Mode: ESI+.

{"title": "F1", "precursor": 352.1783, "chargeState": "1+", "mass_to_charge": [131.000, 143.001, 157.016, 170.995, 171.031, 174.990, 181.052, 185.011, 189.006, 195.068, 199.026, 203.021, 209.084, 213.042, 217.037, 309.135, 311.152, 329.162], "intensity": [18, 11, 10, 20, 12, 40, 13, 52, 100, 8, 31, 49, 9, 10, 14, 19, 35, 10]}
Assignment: Likely metal adduct ion. RT 7.6 min.

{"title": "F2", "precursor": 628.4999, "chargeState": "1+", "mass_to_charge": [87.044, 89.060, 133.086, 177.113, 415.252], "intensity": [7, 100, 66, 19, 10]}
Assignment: Tentatively CCCCCCCCCCCCCCOCCOCCOCCOCCOCCOCCOCCOCCOCCO or a related isomer (C32H66O10, [M+NH4]+). Class: Organooxygen compounds. RT 7.7 min.
Peak formulas, by exact mass: 87.044 C4H7O2+; 89.060 C4H9O2+; 133.086 C6H13O3+; 177.113 C8H17O4+; 415.252 C18H39O10+
Chance of each structure for C32H66O10 [M+NH4]+: CCCCCCCCCCCCCCOCCOCCOCCOCCOCCOCCOCCOCCOCCO: 66%; not listed: 34%

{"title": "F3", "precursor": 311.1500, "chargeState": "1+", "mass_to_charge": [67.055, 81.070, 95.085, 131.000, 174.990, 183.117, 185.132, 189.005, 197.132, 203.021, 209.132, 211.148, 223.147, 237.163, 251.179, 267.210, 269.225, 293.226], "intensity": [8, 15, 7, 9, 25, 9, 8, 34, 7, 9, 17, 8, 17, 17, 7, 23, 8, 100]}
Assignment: Low-mass fragments fit 95.085 C7H11+, 81.070 C6H9+, 67.055 C5H7+. Formula: undetermined. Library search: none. RT 7.7 min.

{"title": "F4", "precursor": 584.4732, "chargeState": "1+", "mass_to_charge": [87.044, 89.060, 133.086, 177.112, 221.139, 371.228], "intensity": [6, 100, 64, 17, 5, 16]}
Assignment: Tentatively CCCCCCCCCCCCCCOCCOCCOCCOCCOCCOCCOCCOCCO or a related isomer (C30H62O9, [M+NH4]+). Class: Organooxygen compounds. RT 7.7 min.
Peak formulas, by exact mass: 87.044 C4H7O2+; 89.060 C4H9O2+; 133.086 C6H13O3+; 177.112 C8H17O4+; 221.139 C10H21O5+; 371.228 C16H35O9+
Chance of each structure for C30H62O9 [M+NH4]+: CCCCCCCCCCCCCCOCCOCCOCCOCCOCCOCCOCCOCCO: 60%; not listed: 40%

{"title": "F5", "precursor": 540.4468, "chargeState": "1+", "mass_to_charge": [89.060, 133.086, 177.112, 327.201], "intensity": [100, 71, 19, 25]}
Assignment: Tentatively CCCCCCCCCCCCCCOCCOCCOCCOCCOCCOCCOCCO or a related isomer (C28H58O8, [M+NH4]+). Class: Organooxygen compounds. RT 7.7 min.
Peak formulas, by exact mass: 327.201 C14H31O8+
Chance of each structure for C28H58O8 [M+NH4]+: CCCCCCCCCCCCCCOCCOCCOCCOCCOCCOCCOCCO: 61%; not listed: 39%

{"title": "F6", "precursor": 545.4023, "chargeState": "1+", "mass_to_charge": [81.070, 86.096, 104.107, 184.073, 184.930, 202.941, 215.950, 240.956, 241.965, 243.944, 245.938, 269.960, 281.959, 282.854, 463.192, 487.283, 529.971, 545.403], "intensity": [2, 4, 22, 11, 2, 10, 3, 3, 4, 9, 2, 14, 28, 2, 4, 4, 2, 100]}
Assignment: Low-mass fragments fit 104.107 C5H14NO+, 86.096 C5H12N+, 81.070 C6H9+. Often a marker: 104.107 (choline); isomers are possible. Formula: undetermined. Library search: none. RT 7.7 min.

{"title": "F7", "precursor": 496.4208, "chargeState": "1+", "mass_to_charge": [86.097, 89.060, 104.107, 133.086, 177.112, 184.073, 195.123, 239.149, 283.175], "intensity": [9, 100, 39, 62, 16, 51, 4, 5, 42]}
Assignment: Low-mass fragments fit 133.086 C6H13O3+, 104.107 C5H14NO+, 89.060 C4H9O2+, 86.097 C5H12N+. Often a marker: 133.086 (polyethylene glycol unit), 104.107 (choline), 89.060 (polyethylene glycol unit); isomers are possible. Formula: undetermined. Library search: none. RT 7.7 min.

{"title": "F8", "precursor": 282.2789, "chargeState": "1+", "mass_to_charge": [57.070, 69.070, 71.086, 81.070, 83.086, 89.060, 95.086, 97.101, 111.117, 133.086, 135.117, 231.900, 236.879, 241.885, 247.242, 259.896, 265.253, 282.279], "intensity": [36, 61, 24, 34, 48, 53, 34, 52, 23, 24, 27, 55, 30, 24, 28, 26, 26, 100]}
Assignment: Best ion formula, uncertain: C18H36NO+. RT 7.8 min.
Peak formulas, by exact mass: 57.070 C4H9+; 69.070 C5H9+; 71.086 C5H11+; 81.070 C6H9+; 83.086 C6H11+; 95.086 C7H11+; 97.101 C7H13+; 111.117 C8H15+; 135.117 C10H15+; 247.242 C18H31+; 265.253 C18H33O+; 282.279 C18H36NO+ precursor

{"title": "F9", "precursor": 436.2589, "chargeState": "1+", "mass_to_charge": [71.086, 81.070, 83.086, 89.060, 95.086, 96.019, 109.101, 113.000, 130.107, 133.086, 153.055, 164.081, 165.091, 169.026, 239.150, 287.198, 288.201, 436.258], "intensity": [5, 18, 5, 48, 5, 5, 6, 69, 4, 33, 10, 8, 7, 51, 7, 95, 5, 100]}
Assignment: Low-mass fragments fit 153.055 C8H9O3+, 133.086 C6H13O3+, 109.101 C8H13+, 96.019 C3H2N3O+, 95.086 C7H11+, 89.060 C4H9O2+, 83.086 C6H11+, 81.070 C6H9+. Often a marker: 133.086 (polyethylene glycol unit), 89.060 (polyethylene glycol unit); isomers are possible. Formula: undetermined. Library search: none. RT 7.8 min.

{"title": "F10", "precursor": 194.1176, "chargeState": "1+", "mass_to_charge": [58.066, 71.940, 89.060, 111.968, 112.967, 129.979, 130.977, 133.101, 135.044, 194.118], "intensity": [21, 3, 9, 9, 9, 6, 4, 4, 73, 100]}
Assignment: Tentatively (4-carboxyphenyl)methyl-trimethylazanium, C[N+](C)(C)Cc1ccc(C(=O)O)cc1 (C11H16NO2, [M]+). RT 7.8 min.
Peak formulas, by exact mass: 58.066 C3H8N+; 133.101 C10H13+; 135.044 C8H7O2+; 194.118 C11H16NO2+ precursor
Chance of each structure for C11H16NO2 [M]+: (4-carboxyphenyl)methyl-trimethylazanium, C[N+](C)(C)Cc1ccc(C(=O)O)cc1: 56%; (3-carboxyphenyl)methyl-trimethylazanium, C[N+](C)(C)Cc1cccc(C(=O)O)c1: 6%; not listed: 38%

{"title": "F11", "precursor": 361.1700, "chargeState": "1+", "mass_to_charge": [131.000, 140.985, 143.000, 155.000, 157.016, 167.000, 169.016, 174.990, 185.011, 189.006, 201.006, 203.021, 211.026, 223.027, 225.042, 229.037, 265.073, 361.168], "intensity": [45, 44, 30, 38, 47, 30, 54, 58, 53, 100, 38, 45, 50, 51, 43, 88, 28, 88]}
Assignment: Likely nickel adduct ion: NiC17H35O2S+. RT 7.8 min.

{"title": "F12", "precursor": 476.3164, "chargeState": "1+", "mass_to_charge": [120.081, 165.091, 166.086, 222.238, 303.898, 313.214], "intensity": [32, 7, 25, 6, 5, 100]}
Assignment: Best ion formula, uncertain: C31H42NO3+. RT 7.8 min.

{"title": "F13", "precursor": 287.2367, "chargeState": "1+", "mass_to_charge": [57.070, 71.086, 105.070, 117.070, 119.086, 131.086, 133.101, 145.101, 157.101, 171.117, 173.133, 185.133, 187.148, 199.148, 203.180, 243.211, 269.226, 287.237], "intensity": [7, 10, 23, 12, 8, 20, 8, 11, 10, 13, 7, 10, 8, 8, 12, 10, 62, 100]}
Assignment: C20H31O+; most likely C20H32O2 as [M+H-H2O]+. No structure assigned. RT 7.8 min.
Peak formulas, by exact mass: 57.070 C4H9+; 71.086 C5H11+; 105.070 C8H9+; 117.070 C9H9+; 119.086 C9H11+; 131.086 C10H11+; 133.101 C10H13+; 145.101 C11H13+; 157.101 C12H13+; 171.117 C13H15+; 173.133 C13H17+; 185.133 C14H17+; 187.148 C14H19+; 199.148 C15H19+; 203.180 C15H23+; 243.211 C18H27+; 269.226 C20H29+; 287.237 C20H31O+ precursor

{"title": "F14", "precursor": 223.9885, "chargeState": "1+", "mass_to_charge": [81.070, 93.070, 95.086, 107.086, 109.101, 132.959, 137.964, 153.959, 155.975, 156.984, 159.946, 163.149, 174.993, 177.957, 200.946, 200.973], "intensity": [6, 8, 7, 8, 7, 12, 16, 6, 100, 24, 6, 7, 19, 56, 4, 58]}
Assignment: Likely inorganic or metal-containing ion. RT 7.8 min.

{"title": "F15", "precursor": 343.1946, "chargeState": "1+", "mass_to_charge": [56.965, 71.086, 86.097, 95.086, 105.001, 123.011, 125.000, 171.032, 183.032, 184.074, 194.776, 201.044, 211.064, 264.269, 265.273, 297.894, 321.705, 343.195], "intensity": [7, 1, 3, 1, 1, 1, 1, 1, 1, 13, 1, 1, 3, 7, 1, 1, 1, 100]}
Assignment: Low-mass fragments fit 95.086 C7H11+, 86.097 C5H12N+. Formula: undetermined. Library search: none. RT 7.8 min.

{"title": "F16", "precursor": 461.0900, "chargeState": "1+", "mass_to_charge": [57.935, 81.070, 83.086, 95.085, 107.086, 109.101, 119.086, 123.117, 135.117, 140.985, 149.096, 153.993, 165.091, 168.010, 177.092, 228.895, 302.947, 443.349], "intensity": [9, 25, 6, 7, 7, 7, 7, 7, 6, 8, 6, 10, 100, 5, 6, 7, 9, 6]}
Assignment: Low-mass fragments fit 135.117 C10H15+, 123.117 C9H15+, 119.086 C9H11+, 109.101 C8H13+, 107.086 C8H11+, 95.085 C7H11+, 83.086 C6H11+, 81.070 C6H9+. Formula: undetermined. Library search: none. RT 7.8 min.

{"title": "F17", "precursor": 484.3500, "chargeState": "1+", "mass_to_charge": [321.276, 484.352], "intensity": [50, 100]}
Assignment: Formula: undetermined. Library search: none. RT 7.8 min.

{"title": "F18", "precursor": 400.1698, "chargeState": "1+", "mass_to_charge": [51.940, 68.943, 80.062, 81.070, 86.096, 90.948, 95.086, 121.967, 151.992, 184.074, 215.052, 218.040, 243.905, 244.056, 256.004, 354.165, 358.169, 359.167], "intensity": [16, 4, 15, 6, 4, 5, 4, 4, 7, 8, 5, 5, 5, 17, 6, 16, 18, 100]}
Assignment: Losses from the precursor: CH2O2 to 354.165. Low-mass fragments fit 81.070 C6H9+. Formula: undetermined. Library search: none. RT 7.8 min.

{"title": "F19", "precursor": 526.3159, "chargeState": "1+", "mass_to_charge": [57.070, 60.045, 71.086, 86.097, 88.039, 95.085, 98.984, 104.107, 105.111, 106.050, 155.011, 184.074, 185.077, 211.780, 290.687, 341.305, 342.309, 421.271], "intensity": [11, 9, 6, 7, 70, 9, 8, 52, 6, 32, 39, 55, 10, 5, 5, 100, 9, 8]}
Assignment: Tentatively the lipid LPS 18:0 (C24H48NO9P, [M+H]+). RT 7.8 min.
Peak formulas, by exact mass: 57.070 C4H9+; 60.045 C2H6NO+; 71.086 C5H11+; 86.097 C5H12N+; 88.039 C3H6NO2+; 95.085 C7H11+; 98.984 H4O4P+; 104.107 C5H14NO+; 106.050 C3H8NO3+; 155.011 C3H8O5P+; 184.074 C5H15NO4P+; 341.305 C21H41O3+; 421.271 C21H42O6P+

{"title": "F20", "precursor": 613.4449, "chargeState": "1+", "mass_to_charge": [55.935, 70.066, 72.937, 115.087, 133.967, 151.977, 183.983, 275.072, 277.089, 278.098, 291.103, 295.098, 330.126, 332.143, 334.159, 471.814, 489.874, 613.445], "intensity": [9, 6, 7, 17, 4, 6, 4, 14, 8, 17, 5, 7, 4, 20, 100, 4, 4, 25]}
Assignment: Low-mass fragments fit 115.087 C5H11N2O+, 70.066 C4H8N+. Formula: undetermined. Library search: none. RT 7.8 min.

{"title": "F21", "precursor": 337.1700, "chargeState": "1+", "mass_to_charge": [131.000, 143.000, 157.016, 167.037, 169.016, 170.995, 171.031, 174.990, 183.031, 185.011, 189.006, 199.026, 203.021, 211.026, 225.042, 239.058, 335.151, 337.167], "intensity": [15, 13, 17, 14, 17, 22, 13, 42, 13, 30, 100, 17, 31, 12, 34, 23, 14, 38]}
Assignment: Likely nickel adduct ion: NiC15H35O2S+. RT 7.9 min.

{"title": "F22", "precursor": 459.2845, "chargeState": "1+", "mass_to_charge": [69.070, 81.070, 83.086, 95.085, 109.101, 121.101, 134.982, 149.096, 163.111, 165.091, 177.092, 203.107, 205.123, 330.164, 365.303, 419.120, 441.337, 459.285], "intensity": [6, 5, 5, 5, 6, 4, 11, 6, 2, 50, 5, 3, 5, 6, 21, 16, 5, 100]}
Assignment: Low-mass fragments fit 149.096 C10H13O+, 121.101 C9H13+, 109.101 C8H13+, 95.085 C7H11+, 83.086 C6H11+, 81.070 C6H9+, 69.070 C5H9+. Formula: undetermined. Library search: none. RT 7.9 min.

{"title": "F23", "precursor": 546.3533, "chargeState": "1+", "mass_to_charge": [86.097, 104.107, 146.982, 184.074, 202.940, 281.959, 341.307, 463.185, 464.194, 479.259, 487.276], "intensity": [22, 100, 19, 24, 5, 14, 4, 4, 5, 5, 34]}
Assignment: C26H54NNaO7P+; most likely C26H54NO7P as [M+Na]+. No structure assigned. Class: Glycerophospholipids. RT 7.9 min.
Peak formulas, by exact mass: 86.097 C5H12N+; 104.107 C5H14NO+; 146.982 C2H5NaO4P+; 341.307 C21H41O3+

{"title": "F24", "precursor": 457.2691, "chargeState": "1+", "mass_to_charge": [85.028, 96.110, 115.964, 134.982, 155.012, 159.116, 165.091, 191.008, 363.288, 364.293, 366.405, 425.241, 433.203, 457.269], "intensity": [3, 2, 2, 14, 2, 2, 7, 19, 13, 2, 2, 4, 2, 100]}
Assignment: C22H43NaO6P+; most likely C22H43O6P as [M+Na]+. No structure assigned. RT 7.9 min.
Peak formulas, by exact mass: 85.028 C4H5O2+; 134.982 CH5NaO4P+; 159.116 C12H15+; 165.091 C10H13O2+; 191.008 C4H9NaO5P+; 363.288 C21H40NaO3+; 457.269 C22H43NaO6P+ precursor
Chance of each structure for C22H43O6P [M+Na]+: CCCCCCCCCCCCCCCCCC(=O)OCC1COP(=O)(OC)O1 (in silico): 10%; CCCCCCCCC=CCCCCCCCC1OCC(COP(=O)(O)OC)O1 (in silico): 5%; not listed: 85%

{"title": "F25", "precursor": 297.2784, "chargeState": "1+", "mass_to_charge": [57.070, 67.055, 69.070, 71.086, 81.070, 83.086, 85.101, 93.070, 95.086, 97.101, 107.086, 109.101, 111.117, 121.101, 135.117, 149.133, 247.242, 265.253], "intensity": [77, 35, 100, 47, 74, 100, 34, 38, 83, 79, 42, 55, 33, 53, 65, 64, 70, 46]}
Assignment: Tentatively the lipid FA 18:1 methyl ester (C19H36O2, [M+H]+). RT 7.9 min.
Peak formulas, by exact mass: 57.070 C4H9+; 67.055 C5H7+; 69.070 C5H9+; 71.086 C5H11+; 81.070 C6H9+; 83.086 C6H11+; 85.101 C6H13+; 93.070 C7H9+; 95.086 C7H11+; 97.101 C7H13+; 107.086 C8H11+; 109.101 C8H13+; 111.117 C8H15+; 121.101 C9H13+; 135.117 C10H15+; 149.133 C11H17+; 247.242 C18H31+; 265.253 C18H33O+

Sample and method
Source: Mus musculus
Instrument: Q Exactive
Preparation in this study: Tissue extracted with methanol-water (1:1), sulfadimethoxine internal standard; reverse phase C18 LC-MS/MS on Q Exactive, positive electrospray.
Extract: methanol-water (1:1)
Method: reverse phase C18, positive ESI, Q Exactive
Material: colon
Title: ABX 3D Mouse Plates 1-16
Tags: 3DMouse
Repository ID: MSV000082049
